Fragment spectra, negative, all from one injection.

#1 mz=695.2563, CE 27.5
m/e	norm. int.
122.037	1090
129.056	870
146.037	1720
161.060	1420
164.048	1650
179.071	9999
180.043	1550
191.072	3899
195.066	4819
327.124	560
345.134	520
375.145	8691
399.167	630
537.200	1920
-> C33H43O16-; most likely C32H42O14 as [M+HCOO]-. No structure assigned.
Annotated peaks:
  537.200 C26H33O12-
  399.167 C19H27O9-
  375.145 C20H23O7-
  345.134 C19H21O6-
  327.124 C19H19O5-
  195.066 C10H11O4-
  191.072 C11H11O3-
  180.043 C9H8O4-•
  179.071 C10H11O3-
  164.048 C9H8O3-•
  161.060 C10H9O2-
  146.037 C9H6O2-•
  129.056 C6H9O3-
  122.037 C7H6O2-•

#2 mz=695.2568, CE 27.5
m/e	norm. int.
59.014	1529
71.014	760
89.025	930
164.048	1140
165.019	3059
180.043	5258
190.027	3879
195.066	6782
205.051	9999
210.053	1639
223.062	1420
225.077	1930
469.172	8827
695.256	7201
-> C33H43O16-; most likely C33H44O16 as [M-H]-. No structure assigned.
Annotated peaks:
  695.256 precursor
  469.172 C22H29O11-
  225.077 C11H13O5-
  223.062 C11H11O5-
  210.053 C10H10O5-•
  205.051 C11H9O4-
  195.066 C10H11O4-
  190.027 C10H6O4-•
  180.043 C9H8O4-•
  165.019 C8H5O4-
  164.048 C9H8O3-•
  89.025 C3H5O3-
  71.014 C3H3O2-
  59.014 C2H3O2-

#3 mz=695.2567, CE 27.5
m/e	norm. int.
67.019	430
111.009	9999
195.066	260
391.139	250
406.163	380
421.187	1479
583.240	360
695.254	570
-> Best ion formula, uncertain: C33H43O16-.
Annotated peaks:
  695.254 precursor
  421.187 C22H29O8-
  111.009 C5H3O3-
  67.019 C4H3O-

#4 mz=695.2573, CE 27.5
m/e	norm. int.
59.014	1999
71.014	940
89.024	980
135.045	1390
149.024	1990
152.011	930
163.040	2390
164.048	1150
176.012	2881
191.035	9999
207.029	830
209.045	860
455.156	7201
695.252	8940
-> Low-mass fragments fit 89.024 C3H5O3-, 71.014 C3H3O2-, 59.014 C2H3O2-.

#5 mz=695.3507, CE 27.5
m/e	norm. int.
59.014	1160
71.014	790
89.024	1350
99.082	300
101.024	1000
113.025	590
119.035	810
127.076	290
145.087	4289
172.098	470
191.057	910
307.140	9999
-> Ranked ion formulas (unconfirmed): C32H55O16- (91% of fragment height); C33H51N4O12- (98% of fragment height). If right, neutral C30H52O14, [M+CH3COO]-. Assuming C32H55O16-: peaks explained: 307.140 C13H23O8-, 191.057 C7H11O6-, 145.087 C7H13O3-, 119.035 C4H7O4-, 113.025 C5H5O3-, 101.024 C4H5O3-, 89.024 C3H5O3-, 71.014 C3H3O2-, 59.014 C2H3O2-.

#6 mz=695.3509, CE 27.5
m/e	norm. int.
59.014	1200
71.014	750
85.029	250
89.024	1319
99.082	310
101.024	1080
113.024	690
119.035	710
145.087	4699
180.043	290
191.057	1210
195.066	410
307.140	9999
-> Ranked ion formulas (unconfirmed): C32H55O16- (100% of fragment height). Assuming C32H55O16-: peaks explained: 307.140 C13H23O8-, 195.066 C10H11O4-, 191.057 C7H11O6-, 145.087 C7H13O3-, 119.035 C4H7O4-, 113.024 C5H5O3-, 101.024 C4H5O3-, 89.024 C3H5O3-, 71.014 C3H3O2-, 59.014 C2H3O2-.

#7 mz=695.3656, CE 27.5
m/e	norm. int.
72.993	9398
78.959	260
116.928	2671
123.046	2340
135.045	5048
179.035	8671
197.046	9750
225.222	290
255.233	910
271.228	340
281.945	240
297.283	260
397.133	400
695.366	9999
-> Low-mass fragments fit 123.046 C7H7O2-, 72.993 C2HO3-.

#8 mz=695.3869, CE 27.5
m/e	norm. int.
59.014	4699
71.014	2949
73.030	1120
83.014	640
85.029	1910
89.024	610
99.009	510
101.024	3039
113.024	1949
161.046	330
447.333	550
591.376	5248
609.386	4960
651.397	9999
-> Best ion formula, uncertain: C33H59O15-.
Annotated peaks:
  651.397 C32H59O13- (CO2 lost)
  609.386 C30H57O12- (C3H2O3 lost)
  591.376 C30H55O11-
  447.333 C24H47O7-
  113.024 C5H5O3-
  101.024 C4H5O3-
  99.009 C4H3O3-
  89.024 C3H5O3-
  85.029 C4H5O2-
  83.014 C4H3O2-
  73.030 C3H5O2-
  71.014 C3H3O2-
  59.014 C2H3O2-

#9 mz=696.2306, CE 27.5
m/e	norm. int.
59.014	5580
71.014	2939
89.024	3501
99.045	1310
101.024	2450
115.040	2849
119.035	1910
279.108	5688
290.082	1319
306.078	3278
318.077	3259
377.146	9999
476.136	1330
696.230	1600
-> Ranked ion formulas (unconfirmed): C35H38NO14- (100% of fragment height). If right, neutral C35H39NO14, [M-H]-. Assuming C35H38NO14-: main product ions: 476.136 C26H22NO8-, 377.146 C16H25O10-, 318.077 C19H12NO4-, 306.078 C18H12NO4-, 290.082 C18H12NO3-, 279.108 C11H19O8-, 119.035 C4H7O4-, 115.040 C5H7O3-, 101.024 C4H5O3-, 99.045 C5H7O2-, 89.024 C3H5O3-, 71.014 C3H3O2-, 59.014 C2H3O2-.

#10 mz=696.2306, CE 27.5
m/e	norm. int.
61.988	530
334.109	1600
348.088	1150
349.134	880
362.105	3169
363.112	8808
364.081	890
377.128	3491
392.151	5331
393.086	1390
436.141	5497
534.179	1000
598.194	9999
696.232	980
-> Ranked ion formulas (unconfirmed): C35H38NO14- (94% of fragment height); C36H42NO9S2- (98% of fragment height). If right, neutral C35H39NO14, [M-H]-. Assuming C35H38NO14-: fragments: 598.194 C30H32NO12-, 534.179 C29H28NO9-, 436.141 C24H22NO7-, 392.151 C23H22NO5-, 348.088 C20H14NO5-, 334.109 C20H16NO4-.

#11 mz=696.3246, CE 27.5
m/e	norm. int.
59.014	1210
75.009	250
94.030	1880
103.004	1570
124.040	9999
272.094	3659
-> Ranked ion formulas (unconfirmed): C34H50NO14- (82% of fragment height). Assuming C34H50NO14-: main product ions: 272.094 C15H14NO4-, 124.040 C6H6NO2-, 103.004 C3H3O4-, 94.030 C5H4NO-, 59.014 C2H3O2-.

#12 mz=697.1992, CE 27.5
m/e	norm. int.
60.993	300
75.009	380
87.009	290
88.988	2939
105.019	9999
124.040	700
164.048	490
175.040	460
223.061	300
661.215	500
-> Ranked ion formulas (unconfirmed): C32H33N4O14- (89% of fragment height). Low-mass fragments fit 105.019 C3H5O4-.

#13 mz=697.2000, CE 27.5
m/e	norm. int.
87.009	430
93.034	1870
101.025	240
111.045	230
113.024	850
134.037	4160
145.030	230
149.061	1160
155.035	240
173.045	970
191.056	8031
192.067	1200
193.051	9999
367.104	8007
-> Ranked ion formulas (unconfirmed): C31H37O18- (95% of fragment height). If right, neutral C31H38O18, [M-H]-. Assuming C31H37O18-: fragments: 367.104 C17H19O9-, 193.051 C10H9O4-, 191.056 C7H11O6-, 173.045 C7H9O5-, 149.061 C9H9O2-, 113.024 C5H5O3-, 93.034 C6H5O-, 87.009 C3H3O3-.

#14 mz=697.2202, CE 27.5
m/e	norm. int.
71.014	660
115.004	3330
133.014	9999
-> Ranked ion formulas (unconfirmed): C28H41O20- (100% of fragment height); C29H45O15S2- (100% of fragment height). Assuming C28H41O20-: peaks explained: 133.014 C4H5O5-, 115.004 C4H3O4-, 71.014 C3H3O2-.

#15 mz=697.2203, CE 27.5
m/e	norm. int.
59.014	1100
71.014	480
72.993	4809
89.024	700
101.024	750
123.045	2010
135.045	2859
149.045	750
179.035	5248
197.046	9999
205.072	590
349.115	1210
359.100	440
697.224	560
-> Best ion formula, uncertain: C28H41O20-.
Annotated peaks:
  697.224 precursor
  359.100 C15H19O10-
  349.115 C14H21O10-
  205.072 C8H13O6-
  197.046 C9H9O5-
  179.035 C9H7O4-
  149.045 C5H9O5-
  135.045 C8H7O2-
  123.045 C7H7O2-
  101.024 C4H5O3-
  89.024 C3H5O3-
  72.993 C2HO3-
  71.014 C3H3O2-
  59.014 C2H3O2-

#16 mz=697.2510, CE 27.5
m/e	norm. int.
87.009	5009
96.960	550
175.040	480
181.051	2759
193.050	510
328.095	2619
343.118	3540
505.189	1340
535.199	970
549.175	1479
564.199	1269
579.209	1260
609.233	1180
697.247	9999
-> Best ion formula, uncertain: C36H41O14-.
Annotated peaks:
  697.247 precursor
  609.233 C33H37O11- (C3H4O3 lost)
  579.209 C28H35O13-
  564.199 C31H32O10-•
  549.175 C30H29O10-
  535.199 C30H31O9-
  505.189 C29H29O8-
  343.118 C19H19O6-
  328.095 C18H16O6-•
  193.050 C10H9O4-
  181.051 C9H9O4-
  175.040 C10H7O3-
  87.009 C3H3O3-

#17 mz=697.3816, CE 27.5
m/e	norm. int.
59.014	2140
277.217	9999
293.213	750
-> Ranked ion formulas (unconfirmed): C36H57O13- (90% of fragment height); C37H53N4O9- (95% of fragment height). Assuming C36H57O13-: peaks explained: 293.213 C18H29O3-, 277.217 C18H29O2-, 59.014 C2H3O2-.

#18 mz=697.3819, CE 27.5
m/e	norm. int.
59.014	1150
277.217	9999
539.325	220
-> Ranked ion formulas (unconfirmed): C36H57O13- (100% of fragment height). Low-mass fragments fit 59.014 C2H3O2-.

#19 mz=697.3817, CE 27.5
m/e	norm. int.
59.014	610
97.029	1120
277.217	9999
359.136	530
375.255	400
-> Ranked ion formulas (unconfirmed): C36H57O13- (100% of fragment height). Low-mass fragments fit 97.029 C5H5O2-, 59.014 C2H3O2-.

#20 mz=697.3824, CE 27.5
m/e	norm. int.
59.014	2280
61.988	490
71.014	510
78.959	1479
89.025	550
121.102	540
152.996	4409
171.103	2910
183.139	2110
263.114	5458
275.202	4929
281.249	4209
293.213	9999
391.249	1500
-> Low-mass fragments fit 171.103 C9H15O3-, 121.102 C9H13-, 89.025 C3H5O3-, 71.014 C3H3O2-, 59.014 C2H3O2-.

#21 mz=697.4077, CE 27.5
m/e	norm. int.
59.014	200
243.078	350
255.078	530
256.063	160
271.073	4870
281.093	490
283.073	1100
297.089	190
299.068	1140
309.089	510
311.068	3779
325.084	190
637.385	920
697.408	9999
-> Ranked ion formulas (unconfirmed): C39H57N2O9- (90% of fragment height).

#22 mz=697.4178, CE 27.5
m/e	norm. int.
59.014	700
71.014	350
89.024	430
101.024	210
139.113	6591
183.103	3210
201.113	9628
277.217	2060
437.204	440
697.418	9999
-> Ranked ion formulas (unconfirmed): C37H61O12- (90% of fragment height); C38H57N4O8- (95% of fragment height). If right, neutral C37H62O12, [M-H]-. Assuming C37H61O12-: peaks explained: 437.204 C19H33O11-, 277.217 C18H29O2-, 201.113 C10H17O4-, 183.103 C10H15O3-, 139.113 C9H15O-, 89.024 C3H5O3-, 59.014 C2H3O2-.

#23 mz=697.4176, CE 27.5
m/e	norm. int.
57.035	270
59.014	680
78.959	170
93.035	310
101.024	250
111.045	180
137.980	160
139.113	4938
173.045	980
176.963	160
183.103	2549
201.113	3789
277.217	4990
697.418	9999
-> Ranked ion formulas (unconfirmed): C37H61O12- (89% of fragment height); C38H57N4O8- (89% of fragment height). If right, neutral C37H62O12, [M-H]-. Assuming C37H61O12-: fragment formulas: 277.217 C18H29O2-, 201.113 C10H17O4-, 183.103 C10H15O3-, 173.045 C7H9O5-, 139.113 C9H15O-, 101.024 C4H5O3-, 93.035 C6H5O-, 59.014 C2H3O2-, 57.035 C3H5O-.

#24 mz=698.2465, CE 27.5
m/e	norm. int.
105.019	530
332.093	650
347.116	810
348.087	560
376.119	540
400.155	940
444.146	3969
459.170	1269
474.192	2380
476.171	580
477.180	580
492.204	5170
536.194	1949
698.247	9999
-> Best ion formula, uncertain: C35H40NO14-.
Annotated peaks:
  698.247 precursor
  536.194 C29H30NO9-
  492.204 C28H30NO7-
  477.180 C27H27NO7-•
  476.171 C27H26NO7-
  474.192 C28H28NO6-
  459.170 C27H25NO6-•
  444.146 C26H22NO6-
  400.155 C25H22NO4-
  376.119 C22H18NO5-
  348.087 C20H14NO5-
  347.116 C21H17NO4-•
  332.093 C20H14NO4-
  105.019 C3H5O4-

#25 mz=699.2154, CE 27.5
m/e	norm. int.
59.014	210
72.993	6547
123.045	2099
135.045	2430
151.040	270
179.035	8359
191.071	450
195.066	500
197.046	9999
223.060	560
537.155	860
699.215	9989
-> C31H39O18-; most likely C31H40O18 as [M-H]-. No structure assigned.
Annotated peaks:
  699.215 precursor
  197.046 C9H9O5-
  195.066 C10H11O4-
  191.071 C11H11O3-
  179.035 C9H7O4-
  135.045 C8H7O2-
  123.045 C7H7O2-
  72.993 C2HO3-

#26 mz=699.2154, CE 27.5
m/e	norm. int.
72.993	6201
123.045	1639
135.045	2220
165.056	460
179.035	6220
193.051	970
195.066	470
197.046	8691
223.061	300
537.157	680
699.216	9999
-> C31H39O18-; most likely C31H40O18 as [M-H]-. No structure assigned.
Annotated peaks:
  699.216 precursor
  197.046 C9H9O5-
  195.066 C10H11O4-
  193.051 C10H9O4-
  179.035 C9H7O4-
  165.056 C9H9O3-
  135.045 C8H7O2-
  123.045 C7H7O2-
  72.993 C2HO3-

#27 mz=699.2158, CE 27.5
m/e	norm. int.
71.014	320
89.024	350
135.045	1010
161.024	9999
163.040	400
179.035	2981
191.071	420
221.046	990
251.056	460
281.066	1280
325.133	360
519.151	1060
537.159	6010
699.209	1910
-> C31H39O18-; most likely C31H40O18 as [M-H]-. No structure assigned.
Annotated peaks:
  699.209 precursor
  519.151 C25H27O12-
  281.066 C13H13O7-
  251.056 C12H11O6-
  221.046 C11H9O5-
  191.071 C11H11O3-
  179.035 C9H7O4-
  163.040 C9H7O3-
  161.024 C9H5O3-
  135.045 C8H7O2-

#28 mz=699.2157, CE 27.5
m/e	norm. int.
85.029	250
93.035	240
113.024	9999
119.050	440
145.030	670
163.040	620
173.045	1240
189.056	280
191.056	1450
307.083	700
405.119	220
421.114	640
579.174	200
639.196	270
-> Best ion formula, uncertain: C31H39O18-.
Annotated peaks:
  421.114 C20H21O10-
  307.083 C15H15O7-
  191.056 C7H11O6-
  173.045 C7H9O5-
  163.040 C9H7O3-
  145.030 C9H5O2-
  119.050 C8H7O-
  113.024 C5H5O3-

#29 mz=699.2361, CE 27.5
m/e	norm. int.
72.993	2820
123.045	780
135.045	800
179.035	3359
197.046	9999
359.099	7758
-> Ranked ion formulas (unconfirmed): C28H43O20- (100% of fragment height); C29H47O15S2- (100% of fragment height). Assuming C28H43O20-: fragment formulas: 359.099 C15H19O10-, 197.046 C9H9O5-, 179.035 C9H7O4-, 135.045 C8H7O2-, 123.045 C7H7O2-, 72.993 C2HO3-.

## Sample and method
Species named by the depositors: Coptis chinensis
Acquired on: Q Exactive
Study: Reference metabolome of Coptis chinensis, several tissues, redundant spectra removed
